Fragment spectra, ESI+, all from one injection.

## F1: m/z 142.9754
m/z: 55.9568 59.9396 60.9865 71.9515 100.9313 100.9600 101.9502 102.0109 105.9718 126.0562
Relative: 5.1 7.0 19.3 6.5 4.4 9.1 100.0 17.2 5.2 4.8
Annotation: Likely inorganic or metal-containing ion. Observed at 6 s.

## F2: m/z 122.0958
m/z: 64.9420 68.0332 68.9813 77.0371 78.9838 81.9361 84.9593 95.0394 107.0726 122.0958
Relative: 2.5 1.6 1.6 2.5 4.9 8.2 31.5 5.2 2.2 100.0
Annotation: Best ion formula, uncertain: C8H12N+. Observed at 6 s.

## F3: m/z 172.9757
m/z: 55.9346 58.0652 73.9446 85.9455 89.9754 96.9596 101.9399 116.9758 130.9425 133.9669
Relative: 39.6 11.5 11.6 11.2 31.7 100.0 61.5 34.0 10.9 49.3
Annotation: Likely inorganic or metal-containing ion. Observed at 13 s.

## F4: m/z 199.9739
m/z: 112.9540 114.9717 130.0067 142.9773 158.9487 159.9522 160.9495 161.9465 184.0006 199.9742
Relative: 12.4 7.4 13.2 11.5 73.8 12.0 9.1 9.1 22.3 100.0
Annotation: Likely inorganic or metal-containing ion. Observed at 15 s.

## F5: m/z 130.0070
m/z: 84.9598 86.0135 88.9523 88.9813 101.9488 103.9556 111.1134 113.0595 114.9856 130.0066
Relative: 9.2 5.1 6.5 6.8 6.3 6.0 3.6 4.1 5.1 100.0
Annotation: Unassigned. Observed at 50 s.

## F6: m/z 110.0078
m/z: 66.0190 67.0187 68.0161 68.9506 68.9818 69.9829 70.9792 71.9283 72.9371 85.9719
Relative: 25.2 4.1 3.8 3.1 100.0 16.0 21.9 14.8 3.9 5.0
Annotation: Likely inorganic or metal-containing ion. Observed at 61 s.

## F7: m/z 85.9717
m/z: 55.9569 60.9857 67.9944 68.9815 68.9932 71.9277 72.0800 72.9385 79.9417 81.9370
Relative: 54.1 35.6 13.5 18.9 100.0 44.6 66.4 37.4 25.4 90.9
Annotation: No confident match or formula. Observed at 62 s.

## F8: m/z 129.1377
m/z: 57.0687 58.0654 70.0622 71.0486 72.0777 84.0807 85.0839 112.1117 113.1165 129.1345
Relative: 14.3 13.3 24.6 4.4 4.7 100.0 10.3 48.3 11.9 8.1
annotation: [C4H9+ (C3H8N2 lost)] [C3H8N+ (C4H9N lost)] - - - [C5H10N+ (C2H7N lost)] - [C7H14N+ (NH3 lost)] - -
Annotation: C7H17N2+; most likely C7H16N2 as [M+H]+. No structure assigned. Observed at 67 s.

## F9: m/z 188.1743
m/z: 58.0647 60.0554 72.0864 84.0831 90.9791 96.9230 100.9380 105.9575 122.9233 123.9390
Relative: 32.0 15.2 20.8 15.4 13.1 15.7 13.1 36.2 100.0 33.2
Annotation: Small ions: 58.0647 C3H8N+. Observed at 68 s.

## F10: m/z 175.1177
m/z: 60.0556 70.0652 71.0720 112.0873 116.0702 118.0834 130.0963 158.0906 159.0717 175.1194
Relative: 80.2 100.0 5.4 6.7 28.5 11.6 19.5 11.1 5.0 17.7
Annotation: Losses from the precursor: NH3 to 158.0906, CH3NO to 130.0963. Small ions: 130.0963 C5H12N3O+, 116.0702 C5H10NO2+, 70.0652 C4H8N+. Commonly read as 70.0652 (proline immonium), though other structures fit. Observed at 72 s.

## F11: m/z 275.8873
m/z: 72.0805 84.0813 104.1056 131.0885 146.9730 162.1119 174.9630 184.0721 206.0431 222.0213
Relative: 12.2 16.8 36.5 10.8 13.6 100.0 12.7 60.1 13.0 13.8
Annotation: Small ions: 72.0805 C4H10N+. Observed at 75 s.

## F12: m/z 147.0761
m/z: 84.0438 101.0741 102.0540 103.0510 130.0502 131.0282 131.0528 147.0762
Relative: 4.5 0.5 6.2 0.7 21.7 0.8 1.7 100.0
annotation: [C4H6NO+ (CH5NO2 lost)] - [C4H8NO2+ (CH3NO lost)] - [C5H8NO3+ (NH3 lost)] - - [C5H11N2O3+ precursor]
Annotation: [M+H]+ of C5H10N2O3, probably Glutamine, NC(=O)CCC(N)C(=O)O. Observed at 75 s.
Candidates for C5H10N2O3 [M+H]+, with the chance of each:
Glutamine, NC(=O)CCC(N)C(=O)O (85%)
other (15%)

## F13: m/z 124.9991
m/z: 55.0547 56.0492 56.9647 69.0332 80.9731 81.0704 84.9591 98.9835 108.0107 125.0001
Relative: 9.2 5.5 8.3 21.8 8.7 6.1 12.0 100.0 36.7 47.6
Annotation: No annotation. Observed at 78 s.

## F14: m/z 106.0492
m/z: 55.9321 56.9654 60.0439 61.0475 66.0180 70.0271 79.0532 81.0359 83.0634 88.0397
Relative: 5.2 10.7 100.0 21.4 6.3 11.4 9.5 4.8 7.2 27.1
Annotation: Losses from the precursor: 2 H2O to 70.0271, CH2O2 to 60.0439. Small ions: 88.0397 C3H6NO2+, 60.0439 C2H6NO+. Observed at 79 s.

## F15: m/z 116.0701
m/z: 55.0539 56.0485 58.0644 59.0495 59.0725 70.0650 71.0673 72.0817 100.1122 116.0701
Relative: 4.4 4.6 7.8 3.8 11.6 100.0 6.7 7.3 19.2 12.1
annotation: [C4H7+ (CH3NO2 lost)] [C3H6N+ (C2H4O2 lost)] [C3H8N+ (C2H2O2 lost)] - - [C4H8N+ pyrrolinium (proline/pyrrolidine immonium)] - - - [C5H10NO2+ precursor]
Annotation: [M+H]+ of C5H9NO2, probably Proline, O=C(O)C1CCCN1. Likely class: Carboxylic acids and derivatives. Observed at 81 s.
Candidates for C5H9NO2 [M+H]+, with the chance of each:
Proline, O=C(O)C1CCCN1 (88%)
other (12%)

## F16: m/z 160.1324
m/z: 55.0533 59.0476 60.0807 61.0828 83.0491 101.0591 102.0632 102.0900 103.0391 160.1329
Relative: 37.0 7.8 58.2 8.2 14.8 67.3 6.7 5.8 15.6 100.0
annotation: [C4H7+ (C4H11NO2 lost)] - [C3H10N+ (C5H8O2 lost)] - [C5H7O+ (C3H11NO lost)] [C5H9O2+ (C3H9N lost)] - [C5H12NO+ (C3H6O lost)] - [C8H18NO2+ precursor]
Annotation: [M]+ of C8H18NO2; best candidate, uncertain: (2-hydroxy-4-oxopentyl)-trimethylazanium, CC(=O)CC(O)C[N+](C)(C)C. Observed at 87 s.
Candidates, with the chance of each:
(2-hydroxy-4-oxopentyl)-trimethylazanium, CC(=O)CC(O)C[N+](C)(C)C as [M]+ (55%)
4-aminovaleric acid betaine, CC(CCC(=O)[O-])[N+](C)(C)C as [M+H]+ (4%)
other (41%)

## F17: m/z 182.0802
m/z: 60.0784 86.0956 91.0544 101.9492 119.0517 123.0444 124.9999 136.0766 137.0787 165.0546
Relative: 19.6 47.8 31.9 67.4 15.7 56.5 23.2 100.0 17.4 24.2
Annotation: Small ions: 123.0444 C7H7O2+, 91.0544 C7H7+. Commonly read as 91.0544 (benzyl or tropylium), though other structures fit. Observed at 103 s.

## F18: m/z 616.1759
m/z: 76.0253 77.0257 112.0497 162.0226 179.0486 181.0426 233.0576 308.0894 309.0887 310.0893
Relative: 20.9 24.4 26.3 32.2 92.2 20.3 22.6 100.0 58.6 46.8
annotation: - [C5H3N+•] [C4H6N3O+] - - [C8H9N2OS+] - - - -
Annotation: Best ion formula, uncertain: C24H34N5O10S2+. Observed at 103 s.

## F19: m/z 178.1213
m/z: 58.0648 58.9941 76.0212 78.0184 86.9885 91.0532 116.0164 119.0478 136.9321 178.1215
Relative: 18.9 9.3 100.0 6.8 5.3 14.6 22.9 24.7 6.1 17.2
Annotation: Losses from the precursor: C3H9N to 119.0478. Small ions: 91.0532 C7H7+, 58.0648 C3H8N+. Observed at 118 s.

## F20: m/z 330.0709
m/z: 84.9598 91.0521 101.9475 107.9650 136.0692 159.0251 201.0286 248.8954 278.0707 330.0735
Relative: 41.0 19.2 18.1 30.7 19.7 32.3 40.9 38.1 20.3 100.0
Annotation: Not annotated. Observed at 131 s.

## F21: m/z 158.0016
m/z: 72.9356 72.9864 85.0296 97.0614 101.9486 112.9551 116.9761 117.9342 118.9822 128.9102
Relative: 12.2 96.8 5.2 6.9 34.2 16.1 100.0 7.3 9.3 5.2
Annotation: Likely inorganic or metal-containing ion. Observed at 138 s.

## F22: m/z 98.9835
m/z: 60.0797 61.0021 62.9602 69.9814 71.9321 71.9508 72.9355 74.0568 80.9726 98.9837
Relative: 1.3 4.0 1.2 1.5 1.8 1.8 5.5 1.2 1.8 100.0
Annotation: Losses from the precursor: H2O to 80.9726. Observed at 149 s.

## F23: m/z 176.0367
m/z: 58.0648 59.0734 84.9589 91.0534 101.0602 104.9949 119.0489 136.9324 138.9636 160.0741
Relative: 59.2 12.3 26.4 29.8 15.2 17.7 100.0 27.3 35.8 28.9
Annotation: Small ions: 101.0602 C5H9O2+, 58.0648 C3H8N+. Observed at 186 s.

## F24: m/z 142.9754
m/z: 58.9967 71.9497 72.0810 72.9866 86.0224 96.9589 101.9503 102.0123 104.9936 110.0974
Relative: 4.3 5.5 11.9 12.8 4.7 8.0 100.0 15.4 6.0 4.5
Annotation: Likely inorganic or metal-containing ion. Observed at 198 s.

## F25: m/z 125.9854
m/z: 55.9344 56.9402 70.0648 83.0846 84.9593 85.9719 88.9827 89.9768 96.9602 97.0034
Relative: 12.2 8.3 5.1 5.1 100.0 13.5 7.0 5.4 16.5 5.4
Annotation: Likely inorganic or metal-containing ion. Observed at 231 s.

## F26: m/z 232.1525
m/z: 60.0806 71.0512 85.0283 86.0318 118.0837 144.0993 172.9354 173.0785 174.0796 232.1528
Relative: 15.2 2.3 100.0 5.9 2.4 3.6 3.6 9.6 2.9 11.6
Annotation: Small ions: 85.0283 C4H5O2+, 60.0806 C3H10N+. Commonly read as 85.0283 (the acylcarnitine marker), though other structures fit. Observed at 232 s.

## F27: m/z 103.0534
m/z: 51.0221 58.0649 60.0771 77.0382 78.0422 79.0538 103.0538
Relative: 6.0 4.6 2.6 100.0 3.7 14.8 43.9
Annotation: Small ions: 77.0382 C6H5+, 51.0221 C4H3+. Observed at 236 s.

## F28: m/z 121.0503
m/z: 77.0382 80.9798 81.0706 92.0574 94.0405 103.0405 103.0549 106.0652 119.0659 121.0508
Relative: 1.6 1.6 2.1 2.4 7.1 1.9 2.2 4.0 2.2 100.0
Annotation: Small ions: 77.0382 C6H5+. Observed at 236 s.

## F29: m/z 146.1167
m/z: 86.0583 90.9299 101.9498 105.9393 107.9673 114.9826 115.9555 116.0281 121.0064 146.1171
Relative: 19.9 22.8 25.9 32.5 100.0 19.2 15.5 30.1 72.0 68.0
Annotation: Not annotated. Observed at 296 s.

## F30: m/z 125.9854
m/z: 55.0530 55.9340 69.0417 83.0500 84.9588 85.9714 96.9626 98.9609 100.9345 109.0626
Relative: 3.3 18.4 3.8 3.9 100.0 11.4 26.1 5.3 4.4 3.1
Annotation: Likely inorganic or metal-containing ion. Observed at 301 s.

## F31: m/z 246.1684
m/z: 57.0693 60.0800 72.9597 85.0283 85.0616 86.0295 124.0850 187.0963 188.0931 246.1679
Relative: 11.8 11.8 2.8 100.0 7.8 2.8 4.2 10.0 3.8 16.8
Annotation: Small ions: 85.0283 C4H5O2+, 60.0800 C3H10N+, 57.0693 C4H9+. Commonly read as 85.0283 (the acylcarnitine marker), though other structures fit. Observed at 320 s.

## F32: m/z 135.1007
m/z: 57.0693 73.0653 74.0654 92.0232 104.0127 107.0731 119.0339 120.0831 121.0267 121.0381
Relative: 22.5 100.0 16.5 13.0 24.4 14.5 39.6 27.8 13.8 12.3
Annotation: Small ions: 73.0653 C4H9O+, 57.0693 C4H9+. Observed at 330 s.

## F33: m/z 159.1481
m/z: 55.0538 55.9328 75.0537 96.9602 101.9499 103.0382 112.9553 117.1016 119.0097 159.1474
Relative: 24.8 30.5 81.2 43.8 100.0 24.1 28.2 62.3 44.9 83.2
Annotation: Losses from the precursor: C3H6 to 117.1016. Small ions: 117.1016 C5H13N2O+, 55.0538 C4H7+. Observed at 338 s.

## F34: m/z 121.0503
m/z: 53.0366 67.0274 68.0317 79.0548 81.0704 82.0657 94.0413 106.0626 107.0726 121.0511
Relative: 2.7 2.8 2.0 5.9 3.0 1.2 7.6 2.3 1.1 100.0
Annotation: Ion formula C5H5N4+; adduct and structure open. Observed at 344 s.

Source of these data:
Study organism: Homo sapiens
Instrument: 6545 Q-TOF LC/MS
Project: Metabolomics Workbench ST001610 - GNPS Control (DMSO 0.1%; v/v) and 10 uM DRB18 treated A549 lung cancer cells in vitro for 48 hours
